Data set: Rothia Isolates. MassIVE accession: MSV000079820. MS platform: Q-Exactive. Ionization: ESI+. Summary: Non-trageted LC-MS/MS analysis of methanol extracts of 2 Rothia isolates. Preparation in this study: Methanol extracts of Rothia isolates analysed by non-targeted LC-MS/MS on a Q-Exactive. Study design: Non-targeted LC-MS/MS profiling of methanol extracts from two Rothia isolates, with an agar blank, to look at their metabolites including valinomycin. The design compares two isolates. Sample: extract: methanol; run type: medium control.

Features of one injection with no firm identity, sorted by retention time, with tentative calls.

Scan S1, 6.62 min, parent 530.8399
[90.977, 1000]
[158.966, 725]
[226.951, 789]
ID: Probably not a sample metabolite as such: salt cluster ion, C5H9O12Cl2Na7K+. (p = 0.85)

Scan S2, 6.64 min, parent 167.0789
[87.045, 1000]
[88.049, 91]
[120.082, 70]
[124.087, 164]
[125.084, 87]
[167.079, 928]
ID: Fragments with one fitting formula: 87.045 C4H7O2+.

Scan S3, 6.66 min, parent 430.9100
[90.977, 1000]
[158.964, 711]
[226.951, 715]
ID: Likely inorganic or metal-containing ion. (p = 0.80)

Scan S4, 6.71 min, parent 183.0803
[105.034, 1000] <C7H5O+ (loss of C6H6)>
[106.038, 74]
[114.958, 66]
[116.072, 71]
[116.973, 77]
[117.980, 119]
[183.083, 179] <precursor>
ID: [M+H]+ of C13H10O; probably Benzophenone, O=C(c1ccccc1)c1ccccc1 or a near isomer. Class: Benzene and substituted derivatives. (p = 0.78).
Possible structures for C13H10O [M+H]+ (probability): Benzophenone, O=C(c1ccccc1)c1ccccc1: 43% | not listed: 57%

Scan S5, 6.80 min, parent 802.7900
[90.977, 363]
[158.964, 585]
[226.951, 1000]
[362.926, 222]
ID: Probably not a sample metabolite as such: salt cluster ion, C9H13O20Cl2Na11K+. (p = 0.68)

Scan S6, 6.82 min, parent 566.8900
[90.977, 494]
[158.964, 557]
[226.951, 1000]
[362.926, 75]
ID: Likely inorganic or metal-containing ion. (p = 0.80)

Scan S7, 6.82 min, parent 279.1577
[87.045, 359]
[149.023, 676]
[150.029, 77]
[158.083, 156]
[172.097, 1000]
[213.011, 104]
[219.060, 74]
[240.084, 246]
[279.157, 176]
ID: Ion C16H23O4+, likely [M+H]+ of C16H22O4; structure open.

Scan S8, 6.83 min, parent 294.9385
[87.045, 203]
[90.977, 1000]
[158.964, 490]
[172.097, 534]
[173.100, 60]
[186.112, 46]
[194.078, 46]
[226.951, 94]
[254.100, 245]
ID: Likely inorganic or metal-containing ion. (p = 0.80)

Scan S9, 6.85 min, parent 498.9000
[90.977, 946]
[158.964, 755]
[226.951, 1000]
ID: Probably not a sample metabolite as such: salt cluster ion, C7H3O10F6Na6+. (p = 0.96)

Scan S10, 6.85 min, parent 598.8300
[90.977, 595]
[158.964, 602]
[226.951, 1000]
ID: Likely inorganic or metal-containing ion. (p = 0.80)

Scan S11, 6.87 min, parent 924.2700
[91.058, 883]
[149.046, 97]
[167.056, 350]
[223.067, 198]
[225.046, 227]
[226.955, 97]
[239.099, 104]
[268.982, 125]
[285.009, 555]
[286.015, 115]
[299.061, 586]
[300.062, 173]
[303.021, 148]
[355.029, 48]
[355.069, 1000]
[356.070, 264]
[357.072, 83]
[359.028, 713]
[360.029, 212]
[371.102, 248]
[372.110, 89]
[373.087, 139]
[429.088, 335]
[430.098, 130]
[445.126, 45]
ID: Likely siloxane background ion. (p = 0.95)

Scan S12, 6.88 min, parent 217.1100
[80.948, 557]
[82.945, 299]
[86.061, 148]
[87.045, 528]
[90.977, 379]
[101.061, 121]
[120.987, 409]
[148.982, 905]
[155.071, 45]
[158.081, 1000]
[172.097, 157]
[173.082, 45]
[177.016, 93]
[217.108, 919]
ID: Unassigned.

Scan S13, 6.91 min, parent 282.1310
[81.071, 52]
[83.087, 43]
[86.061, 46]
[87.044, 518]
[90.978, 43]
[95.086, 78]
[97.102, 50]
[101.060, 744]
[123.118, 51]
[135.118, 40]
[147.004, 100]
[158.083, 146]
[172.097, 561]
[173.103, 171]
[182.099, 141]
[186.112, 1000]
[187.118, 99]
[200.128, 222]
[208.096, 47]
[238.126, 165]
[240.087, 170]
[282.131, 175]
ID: Fragments with one fitting formula: 172.097 C8H14NO3+, 101.060 C5H9O2+, 87.044 C4H7O2+.

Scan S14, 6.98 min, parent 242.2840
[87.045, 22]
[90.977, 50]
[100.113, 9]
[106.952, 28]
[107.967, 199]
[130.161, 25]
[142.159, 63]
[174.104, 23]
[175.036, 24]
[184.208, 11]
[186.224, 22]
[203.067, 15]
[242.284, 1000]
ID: The ion is C16H36N+.

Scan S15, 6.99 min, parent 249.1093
[87.045, 1000] <C4H7O2+>
[90.978, 140]
[110.908, 127]
[157.189, 144]
[178.059, 119]
[182.896, 181]
[198.090, 128] <C10H14O4+•>
[249.113, 908]
ID: Ion formula probably C12H18NaO4+. (p = 0.66).
Possible structures for C12H18O4 [M+Na]+ (probability): 1,3-Butyleneglycol dimethacrylate, C=C(C)C(=O)OCCC(C)OC(=O)C(=C)C: 15% | not listed: 85%

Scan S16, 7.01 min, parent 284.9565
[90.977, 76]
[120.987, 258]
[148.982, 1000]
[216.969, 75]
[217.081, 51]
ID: Likely inorganic or metal-containing ion. (p = 0.80)

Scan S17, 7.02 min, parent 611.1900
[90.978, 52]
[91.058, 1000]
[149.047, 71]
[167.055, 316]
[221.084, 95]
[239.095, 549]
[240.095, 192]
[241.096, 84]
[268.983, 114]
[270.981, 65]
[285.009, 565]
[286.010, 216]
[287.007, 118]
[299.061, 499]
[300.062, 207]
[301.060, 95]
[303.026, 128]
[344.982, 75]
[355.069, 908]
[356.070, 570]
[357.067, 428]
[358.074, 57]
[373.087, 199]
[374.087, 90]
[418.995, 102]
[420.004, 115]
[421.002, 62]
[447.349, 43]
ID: Likely siloxane background ion. (p = 0.95)

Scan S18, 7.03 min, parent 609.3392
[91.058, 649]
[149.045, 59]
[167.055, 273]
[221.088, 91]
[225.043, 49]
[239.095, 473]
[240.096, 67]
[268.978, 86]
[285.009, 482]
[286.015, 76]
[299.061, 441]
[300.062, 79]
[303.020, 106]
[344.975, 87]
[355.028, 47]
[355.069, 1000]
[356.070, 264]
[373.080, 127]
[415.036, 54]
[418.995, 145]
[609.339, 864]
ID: Likely siloxane background ion. (p = 0.95)

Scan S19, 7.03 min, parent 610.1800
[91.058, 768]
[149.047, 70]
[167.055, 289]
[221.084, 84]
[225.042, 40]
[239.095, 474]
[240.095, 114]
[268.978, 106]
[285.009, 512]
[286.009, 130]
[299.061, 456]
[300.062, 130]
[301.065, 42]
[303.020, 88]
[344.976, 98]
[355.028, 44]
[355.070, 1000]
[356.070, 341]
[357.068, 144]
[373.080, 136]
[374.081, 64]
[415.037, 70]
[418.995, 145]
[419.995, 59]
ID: Likely siloxane background ion. (p = 0.95)
